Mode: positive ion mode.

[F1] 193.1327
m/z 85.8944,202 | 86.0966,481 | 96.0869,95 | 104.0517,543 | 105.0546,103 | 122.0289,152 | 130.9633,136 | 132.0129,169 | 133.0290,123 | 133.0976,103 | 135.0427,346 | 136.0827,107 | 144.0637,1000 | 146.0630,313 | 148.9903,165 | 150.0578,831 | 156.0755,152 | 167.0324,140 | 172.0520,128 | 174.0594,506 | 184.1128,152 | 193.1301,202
Fragments with one fitting formula: 86.0966 C5H12N+. Commonly read as 86.0966 (leucine or isoleucine immonium), though other structures fit. No confident formula. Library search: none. RT = 174 s

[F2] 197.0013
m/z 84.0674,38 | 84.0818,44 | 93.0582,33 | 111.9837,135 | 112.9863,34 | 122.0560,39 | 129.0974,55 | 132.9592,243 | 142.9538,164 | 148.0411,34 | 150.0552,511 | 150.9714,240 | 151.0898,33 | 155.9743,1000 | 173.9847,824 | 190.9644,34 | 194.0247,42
Likely inorganic or metal-containing ion. Estimated probability 0.80. RT = 175 s

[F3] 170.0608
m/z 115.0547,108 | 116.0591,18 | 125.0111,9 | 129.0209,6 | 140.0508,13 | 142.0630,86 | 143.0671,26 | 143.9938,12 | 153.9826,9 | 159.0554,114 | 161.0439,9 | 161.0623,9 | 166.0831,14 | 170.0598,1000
Tentative composition C11H8NO+. RT = 163 s

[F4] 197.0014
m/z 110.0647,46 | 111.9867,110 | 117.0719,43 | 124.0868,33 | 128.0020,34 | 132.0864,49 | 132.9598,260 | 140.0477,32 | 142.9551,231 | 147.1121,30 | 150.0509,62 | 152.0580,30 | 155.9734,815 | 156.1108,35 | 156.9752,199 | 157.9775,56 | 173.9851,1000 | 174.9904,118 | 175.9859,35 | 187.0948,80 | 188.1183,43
Likely inorganic or metal-containing ion. Estimated probability 0.80. RT = 169 s

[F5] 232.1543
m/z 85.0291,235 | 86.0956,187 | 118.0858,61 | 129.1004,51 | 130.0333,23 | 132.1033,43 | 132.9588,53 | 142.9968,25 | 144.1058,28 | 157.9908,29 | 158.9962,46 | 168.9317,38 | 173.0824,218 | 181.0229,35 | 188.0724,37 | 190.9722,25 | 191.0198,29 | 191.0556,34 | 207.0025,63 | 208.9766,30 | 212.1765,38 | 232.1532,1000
Ion formula C11H22NO4+; adduct and structure open. RT = 166 s

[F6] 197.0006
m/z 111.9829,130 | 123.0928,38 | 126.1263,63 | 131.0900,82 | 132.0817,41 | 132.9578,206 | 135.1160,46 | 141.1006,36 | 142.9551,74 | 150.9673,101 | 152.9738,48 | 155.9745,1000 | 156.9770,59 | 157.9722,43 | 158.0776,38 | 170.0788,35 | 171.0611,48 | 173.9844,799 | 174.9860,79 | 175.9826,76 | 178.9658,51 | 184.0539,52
Likely inorganic or metal-containing ion. Estimated probability 0.80. RT = 166 s

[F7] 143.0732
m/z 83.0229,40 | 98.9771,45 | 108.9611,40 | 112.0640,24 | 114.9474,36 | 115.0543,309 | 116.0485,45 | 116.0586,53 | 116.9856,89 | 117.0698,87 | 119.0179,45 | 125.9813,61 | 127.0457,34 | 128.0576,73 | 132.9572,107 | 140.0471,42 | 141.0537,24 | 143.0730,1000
Fragments with one fitting formula: 115.0543 C9H7+. No confident formula. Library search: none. RT = 169 s

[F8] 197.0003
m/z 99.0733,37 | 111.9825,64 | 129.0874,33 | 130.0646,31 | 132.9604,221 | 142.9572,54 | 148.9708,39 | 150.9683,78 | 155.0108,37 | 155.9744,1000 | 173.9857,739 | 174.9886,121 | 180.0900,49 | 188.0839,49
Likely inorganic or metal-containing ion. Estimated probability 0.80. RT = 169 s

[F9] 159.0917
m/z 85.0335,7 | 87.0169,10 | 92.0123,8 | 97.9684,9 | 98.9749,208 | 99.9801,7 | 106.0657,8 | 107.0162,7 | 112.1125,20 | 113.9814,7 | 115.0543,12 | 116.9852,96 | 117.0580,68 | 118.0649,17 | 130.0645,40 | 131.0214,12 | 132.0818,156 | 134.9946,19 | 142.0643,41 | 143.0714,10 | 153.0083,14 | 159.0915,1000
Tentative composition C10H11N2+. RT = 162 s

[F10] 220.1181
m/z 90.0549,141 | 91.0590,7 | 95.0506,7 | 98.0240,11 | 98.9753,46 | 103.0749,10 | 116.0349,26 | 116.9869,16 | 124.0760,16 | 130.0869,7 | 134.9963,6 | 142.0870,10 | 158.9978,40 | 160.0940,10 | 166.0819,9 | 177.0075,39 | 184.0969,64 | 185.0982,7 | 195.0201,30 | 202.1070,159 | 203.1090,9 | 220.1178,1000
Likely pantothenic acid, CC(C)(CO)C(O)C(=O)NCCC(=O)O (C9H17NO5, [M+H]+). Class: Organooxygen compounds. Estimated probability 0.89. RT = 162 s.
Fragment ions: 90.0549 C3H8NO2+ (loss of C6H10O3); 98.0240 C4H4NO2+ (loss of C5H14O3); 103.0749 C5H11O2+ (*C(O)C(C)(C)CO); 116.0349 C4H6NO3+ (*C(=O)NCCC(=O)O); 124.0760 C7H10NO+ (loss of C2H8O4); 130.0869 C6H12NO2+ (loss of C3H6O3); 142.0870 C7H12NO2+ (loss of C2H6O3); 184.0969 C9H14NO3+ (loss of 2 H2O); 202.1070 C9H16NO4+ (loss of H2O); 220.1178 C9H18NO5+ (precursor)
Structure candidates for C9H17NO5 [M+H]+, most likely first: pantothenic acid, CC(C)(CO)C(O)C(=O)NCCC(=O)O (0.89); not listed (0.11)

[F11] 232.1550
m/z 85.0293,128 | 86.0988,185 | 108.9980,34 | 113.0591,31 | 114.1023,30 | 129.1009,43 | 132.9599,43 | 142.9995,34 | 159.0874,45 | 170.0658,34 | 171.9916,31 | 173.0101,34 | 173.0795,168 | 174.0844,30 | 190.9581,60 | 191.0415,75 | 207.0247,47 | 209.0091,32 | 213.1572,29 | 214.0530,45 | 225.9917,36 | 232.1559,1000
Ion formula C11H22NO4+; adduct and structure open. This scan alone may not settle the call. RT = 169 s

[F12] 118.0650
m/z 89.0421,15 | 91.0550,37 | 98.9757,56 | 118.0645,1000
Tentative composition C8H8N+. RT = 162 s

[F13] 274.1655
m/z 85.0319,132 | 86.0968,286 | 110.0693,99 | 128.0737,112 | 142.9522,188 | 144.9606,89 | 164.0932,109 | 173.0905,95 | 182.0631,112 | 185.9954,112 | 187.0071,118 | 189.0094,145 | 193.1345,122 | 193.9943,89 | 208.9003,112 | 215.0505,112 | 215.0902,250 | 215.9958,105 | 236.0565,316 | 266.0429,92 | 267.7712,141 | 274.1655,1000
Fragments with one fitting formula: 164.0932 C7H10N5+, 86.0968 C5H12N+. Commonly read as 86.0968 (leucine or isoleucine immonium), though other structures fit. No confident formula. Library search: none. RT = 171 s

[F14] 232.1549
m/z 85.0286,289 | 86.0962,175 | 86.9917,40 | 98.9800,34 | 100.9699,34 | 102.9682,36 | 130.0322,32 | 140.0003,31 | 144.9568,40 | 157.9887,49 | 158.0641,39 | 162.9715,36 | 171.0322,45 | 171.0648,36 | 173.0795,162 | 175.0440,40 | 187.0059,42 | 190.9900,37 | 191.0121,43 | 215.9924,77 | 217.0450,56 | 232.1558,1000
Tentative composition C11H22NO4+. RT = 167 s

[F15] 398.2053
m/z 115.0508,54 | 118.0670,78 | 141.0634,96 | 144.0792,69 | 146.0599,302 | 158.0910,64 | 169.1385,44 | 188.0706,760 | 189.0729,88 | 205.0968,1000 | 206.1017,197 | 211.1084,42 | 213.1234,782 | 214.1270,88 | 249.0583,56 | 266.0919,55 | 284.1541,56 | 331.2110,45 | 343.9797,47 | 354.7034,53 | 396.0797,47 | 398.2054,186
Tentative composition C20H29N3NaO4+. Estimated probability 0.53. RT = 173 s.
Fragment ions: 115.0508 C4H7N2O2+; 141.0634 C4H10N2NaO2+; 144.0792 C8H11NNa+; 146.0599 C9H8NO+; 158.0910 C4H13N3NaO2+; 188.0706 C11H10NO2+; 205.0968 C11H13N2O2+ (loss of C9H16NNaO2); 211.1084 C10H15N2O3+ (loss of C10H14NNaO); 213.1234 C10H17N2O3+ (loss of C10H12NNaO); 398.2054 C20H29N3NaO4+ (precursor)

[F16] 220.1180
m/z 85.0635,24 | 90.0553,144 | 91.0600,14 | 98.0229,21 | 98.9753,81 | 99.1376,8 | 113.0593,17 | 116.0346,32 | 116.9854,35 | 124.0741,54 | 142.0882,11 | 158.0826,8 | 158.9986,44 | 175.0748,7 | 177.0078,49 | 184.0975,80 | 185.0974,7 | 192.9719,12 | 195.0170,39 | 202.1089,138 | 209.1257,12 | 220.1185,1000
Tentatively pantothenic acid, CC(C)(CO)C(O)C(=O)NCCC(=O)O (C9H17NO5, [M+H]+). RT = 159 s

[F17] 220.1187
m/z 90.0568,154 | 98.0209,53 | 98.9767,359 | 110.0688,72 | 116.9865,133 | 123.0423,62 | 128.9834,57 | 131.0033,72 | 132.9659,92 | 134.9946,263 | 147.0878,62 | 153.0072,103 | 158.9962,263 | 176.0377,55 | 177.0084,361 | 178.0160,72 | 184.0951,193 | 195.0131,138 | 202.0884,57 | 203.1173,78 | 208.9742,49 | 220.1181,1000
Ion formula C9H18NO5+; adduct and structure open. This scan alone may not settle the call. Some main peaks are unassigned, so the spectrum may be mixed. RT = 170 s

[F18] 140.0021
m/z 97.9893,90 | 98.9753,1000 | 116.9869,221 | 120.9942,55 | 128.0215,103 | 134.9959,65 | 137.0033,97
Likely inorganic or metal-containing ion. This scan alone may not settle the call. Estimated probability 0.78. RT = 171 s

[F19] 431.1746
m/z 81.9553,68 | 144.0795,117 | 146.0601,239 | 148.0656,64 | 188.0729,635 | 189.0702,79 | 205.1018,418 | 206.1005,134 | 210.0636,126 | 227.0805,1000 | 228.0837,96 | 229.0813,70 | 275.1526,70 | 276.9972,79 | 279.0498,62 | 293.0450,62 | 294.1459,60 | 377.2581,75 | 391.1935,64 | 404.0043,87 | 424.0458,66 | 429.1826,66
Tentative composition C21H27N4O4S+. Estimated probability 0.56. RT = 166 s.
Fragment ions: 146.0601 C9H8NO+; 205.1018 C16H13+; 206.1005 C12H16NS+; 210.0636 C9H10N2O4+•; 227.0805 C5H15N4O4S+; 294.1459 C14H20N3O4+ (loss of C7H7NS)

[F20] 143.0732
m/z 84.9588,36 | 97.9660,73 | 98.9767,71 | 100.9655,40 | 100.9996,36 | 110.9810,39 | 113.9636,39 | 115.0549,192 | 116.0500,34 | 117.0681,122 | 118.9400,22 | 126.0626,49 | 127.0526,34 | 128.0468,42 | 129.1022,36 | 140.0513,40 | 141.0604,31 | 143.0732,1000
Fragments with one fitting formula: 116.0500 C8H6N+, 115.0549 C9H7+. No confident formula. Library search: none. RT = 167 s

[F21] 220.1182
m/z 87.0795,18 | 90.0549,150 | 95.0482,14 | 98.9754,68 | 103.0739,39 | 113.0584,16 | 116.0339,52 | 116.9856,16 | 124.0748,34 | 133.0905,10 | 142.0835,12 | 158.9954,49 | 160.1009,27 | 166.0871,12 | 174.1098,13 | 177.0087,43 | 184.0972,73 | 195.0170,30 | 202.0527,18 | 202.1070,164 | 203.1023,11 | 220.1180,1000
Tentatively pantothenic acid, CC(C)(CO)C(O)C(=O)NCCC(=O)O (C9H17NO5, [M+H]+). This scan alone may not settle the call. Estimated probability 0.52. RT = 158 s.
Fragment ions: 90.0549 C3H8NO2+ (loss of C6H10O3); 116.0339 C4H6NO3+ (loss of C5H12O2); 166.0871 C9H12NO2+ (loss of 3 H2O); 184.0972 C9H14NO3+ (loss of 2 H2O); 202.1070 C9H16NO4+ (loss of H2O); 220.1180 C9H18NO5+ (precursor)
Structure candidates for C9H17NO5 [M+H]+, most likely first: pantothenic acid, CC(C)(CO)C(O)C(=O)NCCC(=O)O (0.52); not listed (0.48)

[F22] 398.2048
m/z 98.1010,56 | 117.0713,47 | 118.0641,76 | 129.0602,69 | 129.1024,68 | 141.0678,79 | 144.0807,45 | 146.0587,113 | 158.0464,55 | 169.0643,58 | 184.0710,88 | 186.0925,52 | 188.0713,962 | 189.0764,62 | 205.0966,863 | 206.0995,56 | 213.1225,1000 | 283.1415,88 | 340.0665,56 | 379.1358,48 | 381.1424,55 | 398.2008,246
Fragments with one fitting formula: 158.0464 C7H4N5+, 129.1024 C6H13N2O+. No confident formula. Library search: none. RT = 175 s

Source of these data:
Mass spectrometer: maXis
Run type: pooled QC
Dataset: CalTech murine model autism study
Repository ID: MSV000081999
